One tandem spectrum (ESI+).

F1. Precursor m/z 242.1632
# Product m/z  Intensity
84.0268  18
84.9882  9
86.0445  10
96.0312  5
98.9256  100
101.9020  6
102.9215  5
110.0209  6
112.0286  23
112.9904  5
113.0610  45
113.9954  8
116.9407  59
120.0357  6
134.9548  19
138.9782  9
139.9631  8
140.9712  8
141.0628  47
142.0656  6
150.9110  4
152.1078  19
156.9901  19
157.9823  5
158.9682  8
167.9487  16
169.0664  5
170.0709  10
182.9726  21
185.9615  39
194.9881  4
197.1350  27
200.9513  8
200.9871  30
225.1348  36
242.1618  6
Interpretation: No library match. No confident formula. Eluted at 0.8 min.

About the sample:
Sample origin: Bifidobacterium longum subsp. infantis
MS platform: impact HD
Study design: Human gut bacteria were grown anaerobically in diluted BHI supplemented with coffee extract or a chemical mixture to study microbial biotransformation. Cultures of four species are compared with uninoculated medium controls and unsupplemented cultures.
Preparation in this study: Cultures in diluted BHI, anaerobic, 48 h; extracted with 50% methanol-water; UltiMate 3000 UPLC, Kinetex C18 column (50x2.1 mm, 1.7 um), Maxis Impact Q-TOF, ESI positive mode.
Run details: treatment: no supplement (control); extract: 50% methanol-water; time: 48 h; medium: diluted BHI; strain: ATCC 15697; setting: anaerobic
Dataset: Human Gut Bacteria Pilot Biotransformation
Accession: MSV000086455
